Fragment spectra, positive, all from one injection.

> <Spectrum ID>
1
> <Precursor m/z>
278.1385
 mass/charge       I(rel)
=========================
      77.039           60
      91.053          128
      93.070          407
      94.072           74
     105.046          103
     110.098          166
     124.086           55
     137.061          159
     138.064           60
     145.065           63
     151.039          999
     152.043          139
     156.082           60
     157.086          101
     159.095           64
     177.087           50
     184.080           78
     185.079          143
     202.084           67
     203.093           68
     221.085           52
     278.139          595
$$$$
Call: By mass alone: 151.039 C8H7O3+, 124.086 C6H10N3+, 93.070 C7H9+. Ranked ion formulas (unconfirmed): C15H20NO4+ (score 0.26, explains 31%). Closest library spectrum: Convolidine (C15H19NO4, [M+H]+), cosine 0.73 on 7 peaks; too weak to name it. RT 185 s.

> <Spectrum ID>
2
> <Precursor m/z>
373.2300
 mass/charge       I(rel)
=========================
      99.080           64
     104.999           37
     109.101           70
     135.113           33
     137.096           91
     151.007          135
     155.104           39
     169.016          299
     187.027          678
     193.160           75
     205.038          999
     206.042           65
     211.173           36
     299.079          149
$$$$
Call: By mass alone: 137.096 C9H13O+, 109.101 C8H13+, 99.080 C6H11O+. Formula: undetermined. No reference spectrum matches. RT 213 s.

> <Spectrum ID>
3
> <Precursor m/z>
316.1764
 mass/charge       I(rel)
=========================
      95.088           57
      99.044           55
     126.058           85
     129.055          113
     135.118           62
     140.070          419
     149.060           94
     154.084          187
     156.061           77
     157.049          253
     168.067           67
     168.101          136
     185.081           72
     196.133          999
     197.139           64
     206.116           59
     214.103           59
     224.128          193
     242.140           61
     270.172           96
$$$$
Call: By mass alone: 140.070 C7H10NO2+, 129.055 C6H9O3+, 99.044 C5H7O2+. Ranked ion formulas (unconfirmed): C15H26NO6+ (score 0.20, explains 41%). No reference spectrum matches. RT 278 s.

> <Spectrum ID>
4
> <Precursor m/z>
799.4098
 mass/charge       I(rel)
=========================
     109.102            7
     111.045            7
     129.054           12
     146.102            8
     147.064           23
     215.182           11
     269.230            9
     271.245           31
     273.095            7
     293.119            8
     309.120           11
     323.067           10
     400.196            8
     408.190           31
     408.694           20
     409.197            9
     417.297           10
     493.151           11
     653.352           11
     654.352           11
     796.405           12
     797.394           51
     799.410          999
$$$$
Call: Composition C38H64NaO16+; not identified further. This ion alone may not settle the call. RT 300 s.

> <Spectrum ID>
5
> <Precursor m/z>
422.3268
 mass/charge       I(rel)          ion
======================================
      81.071           42      C6H9+
      93.069           37
     104.105           41
     113.060          999    C6H9O2+
     114.066           56
     115.041           39
     141.053           98
     142.064           49
     143.070           51   C7H11O3+
     161.135           31
     209.112           50
     277.181           72
     345.238          138
     363.256           35
     422.328          272 C25H44NO4+ precursor
$$$$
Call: Tentative composition C25H44NO4+. This scan alone may not settle the call. Confidence 0.78. RT 314 s.
Structure candidates for C25H40O4 [M+NH4]+, most likely first: 0.11 CC(C1CC1C(=O)O)C1CCC2C3C(O)CC4CC(O)CCC4(C)C3CCC12C; 0.89 other

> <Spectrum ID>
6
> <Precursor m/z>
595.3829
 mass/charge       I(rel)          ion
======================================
     125.096           36
     137.060          999    C8H9O2+
     138.064           51
     159.114           30
     182.158           52
     253.193          195
     254.195           34
     271.206          258   C19H27O+
     272.208           32
     289.213           46
     294.204           41
     306.208           96
     307.215           35
     433.259          135 C25H37O6+ (loss of C8H18O3)
     451.269           98 C25H39O7+ (loss of C8H16O2)
     595.385           68 C33H55O9+ precursor
$$$$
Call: Likely formula C33H54O9 ([M+H]+, ion C33H55O9+). Likely class: Steroids and steroid derivatives. This scan alone may not settle the call. Confidence 0.87. RT 366 s.

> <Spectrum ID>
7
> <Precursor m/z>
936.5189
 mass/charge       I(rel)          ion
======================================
      85.029           59    C4H5O2+
      91.039           53    C3H7O3+
      97.028           41    C5H5O2+
     127.039          133    C6H7O3+
     145.049          483    C6H9O4+
     163.060          999   C6H11O5+
     164.064           67
     271.206           46   C19H27O+
     289.217          133  C19H29O2+
     325.113          295 C12H21O10+
     328.188          153 C17H28O6+•
     397.311           60  C27H41O2+
     415.322          659  C27H43O3+
     416.323          206
     417.326           40
     433.331          885  C27H45O4+
     434.336          272
     435.336           34
     479.220           96
     479.724           50
     595.385           75  C33H55O9+
     596.392           37
$$$$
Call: Tentatively CC1CCC2(OC1)OC1CC3C4CCC5CC(OC6OC(CO)C(OC7OC(CO)C(O)C(O)C7OC7OC(CO)C(O)C(O)C7O)C(O)C6O)C(O)CC5(C)C4CCC3(C)C1C2C or a related isomer (C45H74O19, [M+NH4]+). Confidence 0.52. RT 366 s.

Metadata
Source given for the study: food metagenome
Mass spectrometer: maXis
Sample metadata: food category: food_source_plant; method: C18 reverse phase UHPLC, ESI positive, Bruker maXis impact HD; extract: ethanol-water (19:1); setting: solid material, frozen; material: Tomato_chili_sauce_catsup_type
Study: GFOP - Food - Beverage - Data set 1
